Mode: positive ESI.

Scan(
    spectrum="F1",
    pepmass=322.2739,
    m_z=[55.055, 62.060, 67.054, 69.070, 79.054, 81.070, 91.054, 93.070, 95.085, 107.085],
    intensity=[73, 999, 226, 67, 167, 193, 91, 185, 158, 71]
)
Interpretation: A weak lead: NAE 18:3, C20H35NO2, [M+H]+. (p = 0.96). CE 27.5.
Fragment ions: 107.085 C8H11+; 95.085 C7H11+; 93.070 C7H9+; 91.054 C7H7+; 81.070 C6H9+; 79.054 C6H7+; 69.070 C5H9+; 67.054 C5H7+; 62.060 C2H8NO+; 55.055 C4H7+

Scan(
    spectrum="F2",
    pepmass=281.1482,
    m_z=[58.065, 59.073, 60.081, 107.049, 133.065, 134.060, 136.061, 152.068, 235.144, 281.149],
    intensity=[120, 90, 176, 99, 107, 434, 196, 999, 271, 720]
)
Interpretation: Losses from the precursor: CH2O2 to 235.144. Fragments with one fitting formula: 136.061 C5H6N5+, 107.049 C7H7O+, 60.081 C3H10N+, 58.065 C3H8N+. Commonly read as 136.061 (protonated adenine), though other structures fit. CE 27.5.

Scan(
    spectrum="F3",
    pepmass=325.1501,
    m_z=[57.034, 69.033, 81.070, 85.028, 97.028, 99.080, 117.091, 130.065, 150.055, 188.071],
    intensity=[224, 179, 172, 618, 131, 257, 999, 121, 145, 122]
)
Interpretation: Formula candidates: C14H21N4O5+ (92% of fragment height). Fragments with one fitting formula: 130.065 C9H8N+, 117.091 C6H13O2+, 99.080 C6H11O+, 97.028 C5H5O2+, 85.028 C4H5O2+, 81.070 C6H9+, 69.033 C4H5O+, 57.034 C3H5O+. CE 27.5.

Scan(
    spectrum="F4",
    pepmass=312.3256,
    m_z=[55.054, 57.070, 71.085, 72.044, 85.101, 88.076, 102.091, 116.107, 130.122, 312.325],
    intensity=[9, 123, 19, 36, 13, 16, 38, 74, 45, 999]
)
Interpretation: Likely N,N-dimethyloctadecanamide, CCCCCCCCCCCCCCCCCC(=O)N(C)C or a close isomer (C20H41NO, [M+H]+). (p = 0.71). CE 27.5.
Structure candidates for C20H41NO [M+H]+, most likely first: N,N-dimethyloctadecanamide, CCCCCCCCCCCCCCCCCC(=O)N(C)C 0.71; not listed 0.29
Fragment ions: 312.325 precursor; 130.122 C7H16NO+; 116.107 C6H14NO+; 102.091 C5H12NO+; 88.076 C4H10NO+; 85.101 C6H13+; 72.044 C3H6NO+; 71.085 C5H11+; 57.070 C4H9+; 55.054 C4H7+

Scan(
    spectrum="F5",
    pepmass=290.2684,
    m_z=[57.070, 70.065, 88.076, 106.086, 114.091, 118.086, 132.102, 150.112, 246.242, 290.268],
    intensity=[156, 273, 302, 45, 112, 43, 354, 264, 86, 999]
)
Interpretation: [M]+ of C16H36NO3; a weak lead is decyl-tris(2-hydroxyethyl)azanium, CCCCCCCCCC[N+](CCO)(CCO)CCO or something close to it. Class: Organonitrogen compounds. (p = 0.52). CE 27.5.
Structure candidates for C16H36NO3 [M]+, most likely first: decyl-tris(2-hydroxyethyl)azanium, CCCCCCCCCC[N+](CCO)(CCO)CCO 0.52; not listed 0.48
Fragment ions: 290.268 precursor; 246.242 C14H32NO2+; 150.112 C6H16NO3+; 132.102 C6H14NO2+; 118.086 C5H12NO2+; 114.091 C6H12NO+; 106.086 C4H12NO2+; 88.076 C4H10NO+; 70.065 C4H8N+; 57.070 C4H9+

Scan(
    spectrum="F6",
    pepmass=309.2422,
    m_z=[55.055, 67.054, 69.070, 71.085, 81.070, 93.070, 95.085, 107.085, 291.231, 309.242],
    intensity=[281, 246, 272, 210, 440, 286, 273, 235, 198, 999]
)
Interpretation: A weak lead: MG 16:2, C19H34O4, [M+H-H2O]+. (p = 0.56). CE 27.5.
Fragment ions: 309.242 precursor; 291.231 C19H31O2+; 107.085 C8H11+; 95.085 C7H11+; 93.070 C7H9+; 81.070 C6H9+; 71.085 C5H11+; 69.070 C5H9+; 67.054 C5H7+; 55.055 C4H7+

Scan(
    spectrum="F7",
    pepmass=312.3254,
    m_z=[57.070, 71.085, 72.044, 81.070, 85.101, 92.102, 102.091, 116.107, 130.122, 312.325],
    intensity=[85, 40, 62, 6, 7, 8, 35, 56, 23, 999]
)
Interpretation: Likely N,N-dimethyloctadecanamide, CCCCCCCCCCCCCCCCCC(=O)N(C)C or a close isomer (C20H41NO, [M+H]+). Class: Fatty Acyls. (p = 0.71). CE 27.5.
Structure candidates for C20H41NO [M+H]+, most likely first: N,N-dimethyloctadecanamide, CCCCCCCCCCCCCCCCCC(=O)N(C)C 0.71; not listed 0.29
Fragment ions: 312.325 precursor; 130.122 C7H16NO+; 116.107 C6H14NO+; 102.091 C5H12NO+; 85.101 C6H13+; 81.070 C6H9+; 72.044 C3H6NO+; 71.085 C5H11+; 57.070 C4H9+

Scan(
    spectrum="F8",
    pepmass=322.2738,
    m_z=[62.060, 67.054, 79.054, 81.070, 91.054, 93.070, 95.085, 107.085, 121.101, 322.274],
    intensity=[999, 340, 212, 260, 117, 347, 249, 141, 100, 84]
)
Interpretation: A weak lead: NAE 18:3, C20H35NO2, [M+H]+. (p = 0.95). CE 27.5.
Fragment ions: 322.274 precursor; 121.101 C9H13+; 107.085 C8H11+; 95.085 C7H11+; 93.070 C7H9+; 91.054 C7H7+; 81.070 C6H9+; 79.054 C6H7+; 67.054 C5H7+; 62.060 C2H8NO+

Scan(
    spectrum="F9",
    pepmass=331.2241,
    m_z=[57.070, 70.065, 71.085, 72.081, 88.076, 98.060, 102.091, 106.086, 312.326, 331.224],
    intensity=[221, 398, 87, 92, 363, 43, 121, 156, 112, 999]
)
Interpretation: Fragments with one fitting formula: 106.086 C4H12NO2+, 102.091 C5H12NO+, 98.060 C5H8NO+, 88.076 C4H10NO+, 72.081 C4H10N+, 71.085 C5H11+, 70.065 C4H8N+, 57.070 C4H9+. Commonly read as 70.065 (proline immonium), though other structures fit. CE 27.5.

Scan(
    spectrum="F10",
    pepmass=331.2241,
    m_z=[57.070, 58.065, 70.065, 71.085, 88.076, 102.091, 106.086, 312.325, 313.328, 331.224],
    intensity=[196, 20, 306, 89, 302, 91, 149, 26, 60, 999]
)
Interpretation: Fragments with one fitting formula: 106.086 C4H12NO2+, 102.091 C5H12NO+, 88.076 C4H10NO+, 71.085 C5H11+, 70.065 C4H8N+, 58.065 C3H8N+, 57.070 C4H9+. Commonly read as 70.065 (proline immonium), though other structures fit. CE 27.5.

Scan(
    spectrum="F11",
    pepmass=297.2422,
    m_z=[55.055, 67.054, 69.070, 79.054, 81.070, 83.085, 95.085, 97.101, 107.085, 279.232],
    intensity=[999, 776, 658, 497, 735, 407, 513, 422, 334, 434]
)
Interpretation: A weak lead: FA 18:2;O, C18H32O3, [M+H]+. (p = 0.66). CE 27.5.
Fragment ions: 279.232 C18H31O2+; 107.085 C8H11+; 97.101 C7H13+; 95.085 C7H11+; 83.085 C6H11+; 81.070 C6H9+; 79.054 C6H7+; 69.070 C5H9+; 67.054 C5H7+; 55.055 C4H7+

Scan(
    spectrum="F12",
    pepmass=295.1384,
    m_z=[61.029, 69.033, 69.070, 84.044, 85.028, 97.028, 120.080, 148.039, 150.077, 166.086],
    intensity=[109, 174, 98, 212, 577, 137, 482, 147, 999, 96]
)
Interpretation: Fragments with one fitting formula: 166.086 C9H12NO2+, 150.077 C6H8N5+, 148.039 C8H6NO2+, 120.080 C8H10N+, 85.028 C4H5O2+, 84.044 C4H6NO+, 69.070 C5H9+, 69.033 C4H5O+, 61.029 C2H5O2+. Commonly read as 120.080 (phenylalanine immonium), 84.044 (glutamate or glutamine fragment), though other structures fit. CE 27.5.

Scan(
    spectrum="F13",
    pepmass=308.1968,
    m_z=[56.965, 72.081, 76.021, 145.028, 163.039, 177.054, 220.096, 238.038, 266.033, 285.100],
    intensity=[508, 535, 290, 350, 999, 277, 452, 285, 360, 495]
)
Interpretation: Ion C16H26N3O3+, likely [M+H]+ of C16H25N3O3; structure open. (p = 0.76). CE 27.5.
Structure candidates for C16H25N3O3 [M+H]+, most likely first: N-caffeoylspermidine, NCCCCNCCCNC(=O)C=Cc1ccc(O)c(O)c1 0.22; COC(=O)c1ccc(C(=O)NCCCNCCCCN)cc1 (in silico) 0.03; not listed 0.75
Fragment ions: 220.096 C12H14NO3+; 177.054 C10H9O3+; 163.039 C9H7O3+; 145.028 C9H5O2+; 72.081 C4H10N+

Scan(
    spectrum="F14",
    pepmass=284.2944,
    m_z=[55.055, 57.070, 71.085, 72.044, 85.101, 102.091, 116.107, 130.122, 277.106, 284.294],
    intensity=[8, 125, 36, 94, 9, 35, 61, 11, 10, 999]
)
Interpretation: [M+H]+ of C18H37NO; a weak lead is N,N-dimethylhexadecanamide, CCCCCCCCCCCCCCCC(=O)N(C)C or something close to it. (p = 0.62). CE 27.5.
Structure candidates for C18H37NO [M+H]+, most likely first: N,N-dimethylhexadecanamide, CCCCCCCCCCCCCCCC(=O)N(C)C 0.62; not listed 0.38
Fragment ions: 284.294 precursor; 130.122 C7H16NO+; 116.107 C6H14NO+; 102.091 C5H12NO+; 85.101 C6H13+; 72.044 C3H6NO+; 71.085 C5H11+; 57.070 C4H9+; 55.055 C4H7+

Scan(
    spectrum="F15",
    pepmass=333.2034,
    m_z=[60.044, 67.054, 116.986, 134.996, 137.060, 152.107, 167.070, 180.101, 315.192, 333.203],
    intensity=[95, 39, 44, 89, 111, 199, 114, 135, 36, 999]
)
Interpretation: Best ion formula, uncertain: C18H30NaO4+. The call may need more than this one scan. CE 27.5.

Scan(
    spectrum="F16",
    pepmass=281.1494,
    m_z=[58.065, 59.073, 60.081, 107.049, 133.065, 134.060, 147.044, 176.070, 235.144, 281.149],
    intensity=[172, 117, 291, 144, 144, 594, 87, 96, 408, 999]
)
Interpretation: Tentatively C[N+](C)(C)CC(=O)NC(Cc1ccc(O)cc1)C(=O)O (C14H21N2O4, [M]+). (p = 0.62). CE 27.5.
Structure candidates for C14H21N2O4 [M]+, most likely first: C[N+](C)(C)CC(=O)NC(Cc1ccc(O)cc1)C(=O)O 0.62; not listed 0.38
Fragment ions: 281.149 precursor; 235.144 C13H19N2O2+; 176.070 C10H10NO2+; 147.044 C9H7O2+; 134.060 C8H8NO+; 133.065 C9H9O+; 107.049 C7H7O+; 60.081 C3H10N+; 58.065 C3H8N+

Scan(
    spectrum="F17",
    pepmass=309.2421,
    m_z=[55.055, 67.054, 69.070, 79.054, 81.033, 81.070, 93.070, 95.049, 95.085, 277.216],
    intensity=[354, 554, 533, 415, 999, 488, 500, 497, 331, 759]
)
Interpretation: A weak lead: FA 18:3;O methyl ester, C19H32O3, [M+H]+. (p = 0.62). CE 27.5.
Fragment ions: 277.216 C18H29O2+; 95.085 C7H11+; 95.049 C6H7O+; 93.070 C7H9+; 81.070 C6H9+; 81.033 C5H5O+; 79.054 C6H7+; 69.070 C5H9+; 67.054 C5H7+; 55.055 C4H7+

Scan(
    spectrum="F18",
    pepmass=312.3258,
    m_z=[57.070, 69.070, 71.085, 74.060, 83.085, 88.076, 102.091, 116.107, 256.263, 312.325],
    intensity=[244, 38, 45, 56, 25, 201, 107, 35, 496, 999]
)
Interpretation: [M+H]+ of C20H41NO; a weak lead is N-(4-methylpentyl)tetradecanamide, CCCCCCCCCCCCCC(=O)NCCCC(C)C or something close to it. Class: Fatty Acyls. (p = 0.52). CE 27.5.
Fragment ions: 312.325 precursor; 256.263 C16H34NO+; 116.107 C6H14NO+; 102.091 C5H12NO+; 88.076 C4H10NO+; 83.085 C6H11+; 74.060 C3H8NO+; 71.085 C5H11+; 69.070 C5H9+; 57.070 C4H9+

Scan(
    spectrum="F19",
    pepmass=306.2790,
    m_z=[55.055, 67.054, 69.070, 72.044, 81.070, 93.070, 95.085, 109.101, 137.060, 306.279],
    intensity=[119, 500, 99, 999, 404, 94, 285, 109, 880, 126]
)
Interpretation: Probably FA 18:3 amide of dimethylamine, C20H35NO, as [M+H]+. (p = 0.79). CE 27.5.
Fragment ions: 306.279 precursor; 109.101 C8H13+; 95.085 C7H11+; 93.070 C7H9+; 81.070 C6H9+; 72.044 C3H6NO+; 69.070 C5H9+; 67.054 C5H7+; 55.055 C4H7+

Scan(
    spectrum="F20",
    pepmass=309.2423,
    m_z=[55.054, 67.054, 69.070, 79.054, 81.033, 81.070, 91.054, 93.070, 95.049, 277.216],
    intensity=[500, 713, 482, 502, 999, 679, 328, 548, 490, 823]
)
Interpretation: A weak lead: FA 18:3;O methyl ester, C19H32O3, [M+H]+. (p = 0.62). CE 27.5.
Fragment ions: 277.216 C18H29O2+; 95.049 C6H7O+; 93.070 C7H9+; 91.054 C7H7+; 81.070 C6H9+; 81.033 C5H5O+; 79.054 C6H7+; 69.070 C5H9+; 67.054 C5H7+; 55.054 C4H7+

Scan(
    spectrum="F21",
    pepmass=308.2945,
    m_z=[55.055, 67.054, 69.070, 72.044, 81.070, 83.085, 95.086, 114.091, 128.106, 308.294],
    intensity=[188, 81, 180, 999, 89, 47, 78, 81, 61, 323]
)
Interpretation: A weak lead: FA 18:2 amide of dimethylamine, C20H37NO, [M+H]+. (p = 0.65). CE 27.5.
Fragment ions: 308.294 precursor; 128.106 C7H14NO+; 114.091 C6H12NO+; 95.086 C7H11+; 83.085 C6H11+; 81.070 C6H9+; 72.044 C3H6NO+; 69.070 C5H9+; 67.054 C5H7+; 55.055 C4H7+

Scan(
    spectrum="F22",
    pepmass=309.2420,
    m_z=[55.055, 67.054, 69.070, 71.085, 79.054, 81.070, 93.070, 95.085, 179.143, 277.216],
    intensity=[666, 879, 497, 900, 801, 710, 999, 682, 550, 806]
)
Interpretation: A weak lead: FA 18:3;O methyl ester, C19H32O3, [M+H]+. (p = 0.63). CE 27.5.
Fragment ions: 277.216 C18H29O2+; 179.143 C12H19O+; 95.085 C7H11+; 93.070 C7H9+; 81.070 C6H9+; 79.054 C6H7+; 71.085 C5H11+; 69.070 C5H9+; 67.054 C5H7+; 55.055 C4H7+

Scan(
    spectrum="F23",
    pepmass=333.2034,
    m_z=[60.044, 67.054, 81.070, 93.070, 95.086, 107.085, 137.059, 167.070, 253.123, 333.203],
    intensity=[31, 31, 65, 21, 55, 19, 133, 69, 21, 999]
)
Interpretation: Fragments with one fitting formula: 167.070 C9H11O3+, 107.085 C8H11+, 95.086 C7H11+, 93.070 C7H9+, 81.070 C6H9+, 67.054 C5H7+, 60.044 C2H6NO+. CE 27.5.

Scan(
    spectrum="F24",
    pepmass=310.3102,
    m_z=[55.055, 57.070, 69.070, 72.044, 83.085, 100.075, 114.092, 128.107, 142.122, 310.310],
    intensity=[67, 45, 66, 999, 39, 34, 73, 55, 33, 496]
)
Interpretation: Probably FA 18:1 amide of dimethylamine, C20H39NO, as [M+H]+. (p = 0.77). CE 27.5.
Fragment ions: 310.310 precursor; 128.107 C7H14NO+; 114.092 C6H12NO+; 72.044 C3H6NO+; 69.070 C5H9+; 57.070 C4H9+; 55.055 C4H7+

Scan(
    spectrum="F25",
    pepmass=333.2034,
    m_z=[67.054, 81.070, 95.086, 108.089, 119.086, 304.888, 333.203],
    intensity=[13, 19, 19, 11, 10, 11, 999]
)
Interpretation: A weak lead: FA 18:3;O2, C18H30O4, [M+Na]+. (p = 0.51). CE 27.5.
Fragment ions: 333.203 precursor; 119.086 C9H11+; 95.086 C7H11+; 81.070 C6H9+; 67.054 C5H7+

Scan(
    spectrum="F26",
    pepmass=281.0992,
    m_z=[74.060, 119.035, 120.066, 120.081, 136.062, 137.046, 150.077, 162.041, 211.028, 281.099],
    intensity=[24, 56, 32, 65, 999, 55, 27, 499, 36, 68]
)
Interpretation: Tentatively 3-hydroxy-2-(7H-purin-6-ylcarbamoylamino)butanoic acid, CC(O)C(NC(=O)Nc1ncnc2nc[nH]c12)C(=O)O (C10H12N6O4, [M+H]+). (p = 0.65). CE 27.5.
Structure candidates for C10H12N6O4 [M+H]+, most likely first: 3-hydroxy-2-(7H-purin-6-ylcarbamoylamino)butanoic acid, CC(O)C(NC(=O)Nc1ncnc2nc[nH]c12)C(=O)O 0.65; not listed 0.35
Fragment ions: 281.099 precursor; 162.041 C6H4N5O+; 137.046 C5H5N4O+; 136.062 C5H6N5+; 119.035 C5H3N4+

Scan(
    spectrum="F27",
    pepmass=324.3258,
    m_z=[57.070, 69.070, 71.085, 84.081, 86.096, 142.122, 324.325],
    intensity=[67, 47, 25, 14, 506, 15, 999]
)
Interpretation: [M+H]+ of C21H41NO; a weak lead is 1-piperidin-1-ylhexadecan-1-one, CCCCCCCCCCCCCCCC(=O)N1CCCCC1 or something close to it. (p = 0.66). CE 27.5.
Structure candidates for C21H41NO [M+H]+, most likely first: 1-piperidin-1-ylhexadecan-1-one, CCCCCCCCCCCCCCCC(=O)N1CCCCC1 0.66; not listed 0.34
Fragment ions: 324.325 precursor; 86.096 C5H12N+; 71.085 C5H11+; 69.070 C5H9+; 57.070 C4H9+

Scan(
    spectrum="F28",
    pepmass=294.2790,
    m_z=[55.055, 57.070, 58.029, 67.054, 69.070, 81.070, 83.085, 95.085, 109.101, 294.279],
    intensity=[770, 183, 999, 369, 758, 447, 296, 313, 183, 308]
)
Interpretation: Probably FA 18:2 amide of methylamine, C19H35NO, as [M+H]+. (p = 0.70). CE 27.5.
Fragment ions: 294.279 precursor; 109.101 C8H13+; 95.085 C7H11+; 83.085 C6H11+; 81.070 C6H9+; 69.070 C5H9+; 67.054 C5H7+; 58.029 C2H4NO+; 57.070 C4H9+; 55.055 C4H7+

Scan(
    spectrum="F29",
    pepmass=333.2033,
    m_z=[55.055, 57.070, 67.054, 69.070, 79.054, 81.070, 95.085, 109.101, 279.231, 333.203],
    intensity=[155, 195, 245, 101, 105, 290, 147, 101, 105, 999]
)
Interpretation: Fragments with one fitting formula: 109.101 C8H13+, 95.085 C7H11+, 81.070 C6H9+, 79.054 C6H7+, 69.070 C5H9+, 67.054 C5H7+, 57.070 C4H9+, 55.055 C4H7+. CE 27.5.

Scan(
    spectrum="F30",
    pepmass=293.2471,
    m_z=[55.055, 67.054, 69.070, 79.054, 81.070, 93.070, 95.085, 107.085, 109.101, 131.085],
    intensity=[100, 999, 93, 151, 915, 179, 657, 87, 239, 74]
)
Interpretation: A weak lead: FA 18:3 methyl ester, C19H32O2, [M+H]+. (p = 0.58). CE 27.5.
Fragment ions: 131.085 C10H11+; 109.101 C8H13+; 107.085 C8H11+; 95.085 C7H11+; 93.070 C7H9+; 81.070 C6H9+; 79.054 C6H7+; 69.070 C5H9+; 67.054 C5H7+; 55.055 C4H7+

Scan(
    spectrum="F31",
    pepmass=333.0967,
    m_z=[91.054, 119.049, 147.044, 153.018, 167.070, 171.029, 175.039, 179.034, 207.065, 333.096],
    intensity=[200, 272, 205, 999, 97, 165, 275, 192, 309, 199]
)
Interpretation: [M+H]+ of C17H16O7; a weak lead is COc1cc(C2CC(=O)c3c(O)cc(O)cc3O2)cc(OC)c1O or something close to it. (p = 0.52). CE 27.5.
Structure candidates for C17H16O7 [M+H]+, most likely first: COc1cc(C2CC(=O)c3c(O)cc(O)cc3O2)cc(OC)c1O 0.41; COc1cc(C2CC(=O)c3c(O)cc(O)cc3O2)cc(O)c1OC 0.19; not listed 0.40
Fragment ions: 333.096 precursor; 207.065 C11H11O4+; 179.034 C9H7O4+; 175.039 C10H7O3+; 171.029 C7H7O5+; 167.070 C9H11O3+; 153.018 C7H5O4+; 147.044 C9H7O2+; 119.049 C8H7O+; 91.054 C7H7+

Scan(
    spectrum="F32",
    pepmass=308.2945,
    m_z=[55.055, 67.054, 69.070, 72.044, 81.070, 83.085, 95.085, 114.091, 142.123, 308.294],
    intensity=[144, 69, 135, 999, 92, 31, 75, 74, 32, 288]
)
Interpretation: A weak lead: FA 18:2 amide of dimethylamine, C20H37NO, [M+H]+. (p = 0.65). CE 27.5.
Fragment ions: 308.294 precursor; 114.091 C6H12NO+; 95.085 C7H11+; 81.070 C6H9+; 72.044 C3H6NO+; 69.070 C5H9+; 67.054 C5H7+; 55.055 C4H7+

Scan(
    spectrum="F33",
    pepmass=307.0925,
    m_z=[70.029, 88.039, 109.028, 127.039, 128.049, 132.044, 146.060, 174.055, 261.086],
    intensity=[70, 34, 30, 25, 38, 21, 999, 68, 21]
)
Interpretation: Tentatively 2-oxindole-3-acetyl-aspartic acid, O=C(O)CC(NC(=O)CC1C(=O)Nc2ccccc21)C(=O)O (C14H14N2O6, [M+H]+). Class: Carboxylic acids and derivatives. (p = 0.66). CE 27.5.
Structure candidates for C14H14N2O6 [M+H]+, most likely first: 2-oxindole-3-acetyl-aspartic acid, O=C(O)CC(NC(=O)CC1C(=O)Nc2ccccc21)C(=O)O 0.66; not listed 0.34
Fragment ions: 174.055 C10H8NO2+; 146.060 C9H8NO+; 70.029 C3H4NO+

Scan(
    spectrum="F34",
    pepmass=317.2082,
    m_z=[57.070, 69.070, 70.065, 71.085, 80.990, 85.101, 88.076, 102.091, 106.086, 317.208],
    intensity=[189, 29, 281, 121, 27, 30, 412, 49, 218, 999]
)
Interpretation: Fragments with one fitting formula: 106.086 C4H12NO2+, 102.091 C5H12NO+, 88.076 C4H10NO+, 85.101 C6H13+, 71.085 C5H11+, 70.065 C4H8N+, 69.070 C5H9+, 57.070 C4H9+. Commonly read as 70.065 (proline immonium), though other structures fit. CE 27.5.

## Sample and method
Study organism: Zea mays
Mass spectrometer: Q Exactive
Title: Reference metabolome of Zea mays, several tissues, redundant spectra removed
